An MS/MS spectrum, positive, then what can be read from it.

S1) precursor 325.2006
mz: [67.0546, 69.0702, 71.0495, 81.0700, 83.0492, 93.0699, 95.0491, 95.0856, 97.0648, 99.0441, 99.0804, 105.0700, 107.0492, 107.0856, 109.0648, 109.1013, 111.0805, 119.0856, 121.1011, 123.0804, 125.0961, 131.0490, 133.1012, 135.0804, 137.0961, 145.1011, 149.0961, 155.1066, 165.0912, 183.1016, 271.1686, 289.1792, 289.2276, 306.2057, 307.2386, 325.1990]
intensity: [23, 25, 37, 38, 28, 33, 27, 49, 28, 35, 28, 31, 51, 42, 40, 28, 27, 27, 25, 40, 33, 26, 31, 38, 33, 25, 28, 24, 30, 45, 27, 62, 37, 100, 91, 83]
annotation: ["C5H7+", "C5H9+", "C4H7O+", "C6H9+", "C5H7O+", "C7H9+", "C6H7O+", "C7H11+", "C6H9O+", "C5H7O2+", "C6H11O+", "C8H9+", "C7H7O+", "C8H11+", "C7H9O+", "C8H13+", "C7H11O+", "C9H11+", null, null, null, "C9H7O+", null, "C9H11O+", "C9H13O+", null, "C10H13O+", "C9H15O2+", "C10H13O2+", "C10H15O3+", "C18H23O2+", "C18H25O3+", null, null, null, "C18H29O5+ precursor"]
Annotation: Composition C18H29O5+; not identified further. This scan alone may not settle the call. (p = 0.91). Retention time: 3.2 min.

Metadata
Organism: Homo sapiens
Mass spectrometer: Q Exactive
Preparation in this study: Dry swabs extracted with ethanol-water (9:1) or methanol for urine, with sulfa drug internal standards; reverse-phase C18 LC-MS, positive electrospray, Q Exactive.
Clinical group: healthy
Extract: ethanol-water (9:1)
Material: feces
Method: C18 positive ESI, Q Exactive
Project: Amerindians UrbanizationGradient
Repository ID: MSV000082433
